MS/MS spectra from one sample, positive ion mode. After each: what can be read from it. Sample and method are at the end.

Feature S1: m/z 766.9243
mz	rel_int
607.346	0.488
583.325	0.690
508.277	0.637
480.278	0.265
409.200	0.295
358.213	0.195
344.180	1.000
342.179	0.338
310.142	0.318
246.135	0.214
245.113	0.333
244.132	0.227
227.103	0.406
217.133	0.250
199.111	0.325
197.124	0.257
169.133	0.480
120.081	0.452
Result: Small ions: 169.133 C9H17N2O+, 120.081 C8H10N+. Formula: undetermined. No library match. Retention time: 182 s.

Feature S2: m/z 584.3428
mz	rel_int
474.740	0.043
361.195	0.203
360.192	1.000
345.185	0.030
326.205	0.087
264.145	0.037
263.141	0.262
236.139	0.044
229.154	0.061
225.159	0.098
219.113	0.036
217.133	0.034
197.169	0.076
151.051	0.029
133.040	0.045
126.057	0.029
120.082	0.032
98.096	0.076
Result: C31H46N5O6+; most likely C31H45N5O6 as [M+H]+. No structure assigned. Likely class: Polypeptides. Estimated probability 0.90. Retention time: 182 s.

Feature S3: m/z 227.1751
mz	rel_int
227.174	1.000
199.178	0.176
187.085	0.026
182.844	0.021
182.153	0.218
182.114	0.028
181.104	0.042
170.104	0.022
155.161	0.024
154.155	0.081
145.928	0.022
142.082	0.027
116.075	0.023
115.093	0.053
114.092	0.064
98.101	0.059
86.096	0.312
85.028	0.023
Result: Losses from the precursor: CH3NO to 182.153. C12H23N2O2+; most likely C12H22N2O2 as [M+H]+. No structure assigned. This scan alone may not settle the call. Estimated probability 0.71. Retention time: 170 s.
Structure candidates for C12H22N2O2 [M+H]+, most likely first: Cyclo(L-leucyl-leucyl), CC(C)CC1NC(=O)C(CC(C)C)NC1=O: 40%; Cyclo-(Leu-Ile), CCC(C)C1N=C(O)C(CC(C)C)N=C1O: 9%; cyclo(L-isoleucyl-isoleucyl), CCC(C)C1NC(=O)C(C(C)CC)NC1=O: 5%; not listed: 46%

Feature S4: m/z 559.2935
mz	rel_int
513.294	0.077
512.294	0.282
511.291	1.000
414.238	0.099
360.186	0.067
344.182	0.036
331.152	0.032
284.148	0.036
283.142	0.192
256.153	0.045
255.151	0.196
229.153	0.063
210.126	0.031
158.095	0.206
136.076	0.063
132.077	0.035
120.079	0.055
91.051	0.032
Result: Small ions: 158.095 C11H12N+, 136.076 C8H10NO+. Formula: undetermined. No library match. Retention time: 190 s.

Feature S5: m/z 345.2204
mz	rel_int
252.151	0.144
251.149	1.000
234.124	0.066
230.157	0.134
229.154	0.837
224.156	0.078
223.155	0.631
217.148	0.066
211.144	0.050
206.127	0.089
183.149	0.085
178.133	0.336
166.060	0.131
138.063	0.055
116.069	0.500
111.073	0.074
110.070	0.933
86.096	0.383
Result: Likely magnesium adduct ion: MgC13H34N2O5Na+. Estimated probability 0.51. Retention time: 157 s.

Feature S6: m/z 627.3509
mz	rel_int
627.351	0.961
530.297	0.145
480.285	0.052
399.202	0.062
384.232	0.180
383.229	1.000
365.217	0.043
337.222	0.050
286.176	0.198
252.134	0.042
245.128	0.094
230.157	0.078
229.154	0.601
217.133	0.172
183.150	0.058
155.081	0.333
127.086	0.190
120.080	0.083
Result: Likely Isoleucine, L-prolyl-phenylalanyl-prolylglycyl-prolyl-, CCC(C)C(NC(=O)C1CCCN1C(=O)CNC(=O)C1CCCN1C(=O)C(Cc1ccccc1)NC(=O)C1CCCN1)C(=O)O or a close isomer (C32H46N6O7, [M+H]+). Likely class: Polypeptides. Estimated probability 0.71. Retention time: 159 s.
Structure candidates for C32H46N6O7 [M+H]+, most likely first: Isoleucine, L-prolyl-phenylalanyl-prolylglycyl-prolyl-, CCC(C)C(NC(=O)C1CCCN1C(=O)CNC(=O)C1CCCN1C(=O)C(Cc1ccccc1)NC(=O)C1CCCN1)C(=O)O: 71%; CC(C)CC(NC(=O)C1CCCN1C(=O)CNC(=O)C1CCCN1C(=O)C(Cc1ccccc1)NC(=O)C1CCCN1)C(=O)O (in silico): 3%; not listed: 26%

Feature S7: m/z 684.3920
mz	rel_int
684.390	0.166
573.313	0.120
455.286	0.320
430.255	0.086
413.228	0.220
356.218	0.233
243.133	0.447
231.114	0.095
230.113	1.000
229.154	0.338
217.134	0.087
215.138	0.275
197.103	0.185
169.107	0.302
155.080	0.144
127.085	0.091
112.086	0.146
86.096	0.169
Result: C31H54N7O10+; most likely C31H53N7O10 as [M+H]+. No structure assigned. This scan alone may not settle the call. Estimated probability 0.87. Retention time: 151 s.

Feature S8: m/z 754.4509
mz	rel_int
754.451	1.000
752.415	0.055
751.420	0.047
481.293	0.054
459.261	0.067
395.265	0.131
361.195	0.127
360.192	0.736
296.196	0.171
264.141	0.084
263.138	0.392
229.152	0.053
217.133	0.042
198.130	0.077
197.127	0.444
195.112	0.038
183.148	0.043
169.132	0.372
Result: C39H60N7O8+; most likely C39H59N7O8 as [M+H]+. No structure assigned. Estimated probability 0.83. Retention time: 165 s.
Structure candidates for C39H59N7O8 [M+H]+, most likely first: CC(C)C(N)C(=O)N1CCCC1C(=O)NC(C(=O)NC(C(=O)N1CCCC1C(=O)N1CCCC1C(=O)NC(Cc1ccccc1)C(=O)O)C(C)C)C(C)C (in silico): 20%; not listed: 80%

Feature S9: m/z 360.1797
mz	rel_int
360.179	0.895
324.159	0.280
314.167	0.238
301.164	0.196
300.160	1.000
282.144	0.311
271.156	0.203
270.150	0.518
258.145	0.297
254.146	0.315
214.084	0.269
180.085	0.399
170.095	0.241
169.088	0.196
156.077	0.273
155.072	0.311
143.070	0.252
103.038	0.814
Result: C20H26NO5+; most likely C20H25NO5 as [M+H]+. No structure assigned. Estimated probability 0.83. Retention time: 190 s.

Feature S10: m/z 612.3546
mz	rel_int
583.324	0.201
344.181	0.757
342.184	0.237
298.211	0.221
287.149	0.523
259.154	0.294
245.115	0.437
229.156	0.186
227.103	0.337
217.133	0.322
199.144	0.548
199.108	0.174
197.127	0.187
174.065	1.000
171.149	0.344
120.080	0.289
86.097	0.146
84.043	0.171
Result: Small ions: 171.149 C9H19N2O+, 120.080 C8H10N+, 86.097 C5H12N+. Formula: undetermined. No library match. Retention time: 171 s.

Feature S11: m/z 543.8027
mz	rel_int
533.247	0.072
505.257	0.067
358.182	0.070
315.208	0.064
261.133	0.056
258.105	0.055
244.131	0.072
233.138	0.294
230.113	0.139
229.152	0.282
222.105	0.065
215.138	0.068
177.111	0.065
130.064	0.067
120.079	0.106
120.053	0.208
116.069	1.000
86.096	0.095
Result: Small ions: 130.064 C9H8N+, 116.069 C5H10NO2+, 86.096 C5H12N+. Formula: undetermined. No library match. Retention time: 184 s.

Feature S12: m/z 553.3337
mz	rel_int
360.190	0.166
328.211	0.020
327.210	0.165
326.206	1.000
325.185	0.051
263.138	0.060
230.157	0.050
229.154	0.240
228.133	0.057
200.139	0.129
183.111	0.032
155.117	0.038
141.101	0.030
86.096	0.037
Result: Tentatively CCC(C)C(NC(=O)C(N)CC(N)=O)C(=O)N1CCCC1C(=O)N1CCCC1C(=O)NC(CC(C)C)C(=O)O or a related isomer (C26H44N6O7, [M+H]+). Likely class: Polypeptides. Estimated probability 0.52. Retention time: 155 s.
Structure candidates for C26H44N6O7 [M+H]+, most likely first: CCC(C)C(NC(=O)C(N)CC(N)=O)C(=O)N1CCCC1C(=O)N1CCCC1C(=O)NC(CC(C)C)C(=O)O: 36%; CCC(C)C(NC(=O)C1CCCN1C(=O)C1CCCN1C(=O)C(NC(=O)C(N)CC(N)=O)C(C)CC)C(=O)O (in silico): 5%; CC(C)CC(NC(=O)C1CCCN1C(=O)C1CCCN1C(=O)C(NC(=O)C(N)CCC(N)=O)C(C)C)C(=O)O (in silico): 3%; not listed: 56%

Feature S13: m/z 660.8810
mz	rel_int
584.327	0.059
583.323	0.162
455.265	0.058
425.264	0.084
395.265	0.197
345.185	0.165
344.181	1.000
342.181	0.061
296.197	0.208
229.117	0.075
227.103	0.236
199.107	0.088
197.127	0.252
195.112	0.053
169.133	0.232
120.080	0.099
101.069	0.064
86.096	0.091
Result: Small ions: 120.080 C8H10N+, 86.096 C5H12N+. Formula: undetermined. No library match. Retention time: 172 s.

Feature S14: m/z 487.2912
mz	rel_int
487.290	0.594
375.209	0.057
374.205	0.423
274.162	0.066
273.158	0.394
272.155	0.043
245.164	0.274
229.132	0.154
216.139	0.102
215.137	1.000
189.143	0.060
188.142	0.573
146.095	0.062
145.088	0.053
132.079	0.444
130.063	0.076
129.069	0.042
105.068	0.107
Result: C26H39N4O5+; most likely C26H38N4O5 as [M+H]+. No structure assigned. Estimated probability 0.76. Retention time: 175 s.

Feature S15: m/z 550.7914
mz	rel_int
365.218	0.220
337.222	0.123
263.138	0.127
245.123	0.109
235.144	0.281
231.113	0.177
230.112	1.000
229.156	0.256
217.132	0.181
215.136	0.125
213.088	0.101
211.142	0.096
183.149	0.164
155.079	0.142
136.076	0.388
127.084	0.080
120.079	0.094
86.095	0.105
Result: Small ions: 136.076 C8H10NO+, 86.095 C5H12N+. Formula: undetermined. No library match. Retention time: 164 s.

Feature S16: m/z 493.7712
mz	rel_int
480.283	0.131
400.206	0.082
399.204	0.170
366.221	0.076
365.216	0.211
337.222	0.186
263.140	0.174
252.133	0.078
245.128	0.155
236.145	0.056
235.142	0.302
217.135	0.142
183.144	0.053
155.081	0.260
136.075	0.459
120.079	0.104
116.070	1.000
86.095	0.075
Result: Small ions: 116.070 C5H10NO2+, 86.095 C5H12N+. Formula: undetermined. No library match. Retention time: 169 s.

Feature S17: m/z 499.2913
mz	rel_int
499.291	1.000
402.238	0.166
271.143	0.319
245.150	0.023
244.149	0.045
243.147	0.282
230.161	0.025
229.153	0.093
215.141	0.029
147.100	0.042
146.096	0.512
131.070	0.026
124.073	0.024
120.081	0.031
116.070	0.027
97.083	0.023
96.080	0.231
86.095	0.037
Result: C27H39N4O5+; most likely C27H38N4O5 as [M+H]+. No structure assigned. Estimated probability 0.84. Retention time: 165 s.

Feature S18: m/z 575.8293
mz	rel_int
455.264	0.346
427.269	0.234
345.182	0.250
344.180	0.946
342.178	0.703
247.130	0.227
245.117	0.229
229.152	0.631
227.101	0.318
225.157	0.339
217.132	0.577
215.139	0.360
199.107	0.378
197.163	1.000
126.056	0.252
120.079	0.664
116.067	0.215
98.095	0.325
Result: Small ions: 98.095 C6H12N+. Formula: undetermined. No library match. Retention time: 183 s.

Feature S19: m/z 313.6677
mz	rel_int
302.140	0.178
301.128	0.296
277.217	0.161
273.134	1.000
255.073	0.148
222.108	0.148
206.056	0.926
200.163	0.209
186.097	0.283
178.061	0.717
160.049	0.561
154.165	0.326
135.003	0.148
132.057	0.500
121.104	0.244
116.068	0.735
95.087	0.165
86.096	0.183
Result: Small ions: 86.096 C5H12N+. Formula: undetermined. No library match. Retention time: 189 s.

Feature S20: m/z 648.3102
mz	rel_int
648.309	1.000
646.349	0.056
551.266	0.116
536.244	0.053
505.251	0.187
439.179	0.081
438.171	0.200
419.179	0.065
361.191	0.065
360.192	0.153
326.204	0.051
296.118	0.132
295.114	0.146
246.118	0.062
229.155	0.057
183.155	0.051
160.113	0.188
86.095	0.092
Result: Best ion formula, uncertain: C31H43N7NaO7+. This scan alone may not settle the call. Estimated probability 0.76. Retention time: 189 s.

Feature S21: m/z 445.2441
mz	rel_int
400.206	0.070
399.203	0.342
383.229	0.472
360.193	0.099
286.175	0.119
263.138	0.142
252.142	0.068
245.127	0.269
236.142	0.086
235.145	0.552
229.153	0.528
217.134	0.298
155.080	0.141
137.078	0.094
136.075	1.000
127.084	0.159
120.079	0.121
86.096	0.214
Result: Small ions: 86.096 C5H12N+. Candidate ion formulas, none certain: C23H33N4O5+, score 0.11. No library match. Retention time: 168 s.

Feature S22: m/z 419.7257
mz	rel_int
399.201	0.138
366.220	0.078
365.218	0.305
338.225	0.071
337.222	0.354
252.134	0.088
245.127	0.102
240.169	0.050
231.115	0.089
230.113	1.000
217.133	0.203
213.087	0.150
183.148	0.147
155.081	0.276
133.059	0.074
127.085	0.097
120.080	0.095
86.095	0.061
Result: Small ions: 120.080 C8H10N+, 86.095 C5H12N+. Formula: undetermined. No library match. Retention time: 155 s.

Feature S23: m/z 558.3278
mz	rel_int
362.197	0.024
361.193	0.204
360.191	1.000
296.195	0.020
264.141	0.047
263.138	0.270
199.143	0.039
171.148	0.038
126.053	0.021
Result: Likely CC(C)C(N)C(=O)NC(C(=O)N1CCCC1C(=O)N1CCCC1C(=O)NC(Cc1ccccc1)C(=O)O)C(C)C or a close isomer (C29H43N5O6, [M+H]+). Estimated probability 0.79. Retention time: 155 s.
Structure candidates for C29H43N5O6 [M+H]+, most likely first: CC(C)C(N)C(=O)NC(C(=O)N1CCCC1C(=O)N1CCCC1C(=O)NC(Cc1ccccc1)C(=O)O)C(C)C: 79%; not listed: 21%

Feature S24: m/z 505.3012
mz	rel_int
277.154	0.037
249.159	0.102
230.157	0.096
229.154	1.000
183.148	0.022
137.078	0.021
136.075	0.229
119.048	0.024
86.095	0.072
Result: Tentatively CCC(C)C(NC(=O)C1CCCN1C(=O)C(NC(=O)C(N)Cc1ccc(O)cc1)C(C)CC)C(=O)O or a related isomer (C26H40N4O6, [M+H]+). Estimated probability 0.53. Retention time: 155 s.
Structure candidates for C26H40N4O6 [M+H]+, most likely first: CCC(C)C(NC(=O)C1CCCN1C(=O)C(NC(=O)C(N)Cc1ccc(O)cc1)C(C)CC)C(=O)O: 38%; CCC(C)C(NC(=O)C1CCCN1C(=O)C(CC(C)C)NC(=O)C(N)Cc1ccc(O)cc1)C(=O)O (in silico): 3%; CCC(C)C(NC(=O)C(N)Cc1ccc(O)cc1)C(=O)N1CCCC1C(=O)NC(CC(C)C)C(=O)O (in silico): 3%; not listed: 56%

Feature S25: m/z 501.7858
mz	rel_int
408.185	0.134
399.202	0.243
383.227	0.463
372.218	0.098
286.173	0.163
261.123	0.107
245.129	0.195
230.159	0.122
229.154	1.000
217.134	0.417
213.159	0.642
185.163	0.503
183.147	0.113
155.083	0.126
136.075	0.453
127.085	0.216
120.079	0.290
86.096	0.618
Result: Small ions: 86.096 C5H12N+. Formula: undetermined. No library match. Retention time: 172 s.

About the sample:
Study organism: Homo sapiens
MS platform: maXis
Preparation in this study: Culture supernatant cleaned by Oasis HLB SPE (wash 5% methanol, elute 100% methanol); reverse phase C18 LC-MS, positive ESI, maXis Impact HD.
Strain: Propionibacterium acnes HL027PA2
Material: culture supernatant
Method: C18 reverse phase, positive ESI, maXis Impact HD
Medium: tryptic soy broth
Extract: SPE, 100% methanol elution
Setting: anaerobic
Dataset: HMP cultures full set
Keywords: bacteria, cultures, gut
MassIVE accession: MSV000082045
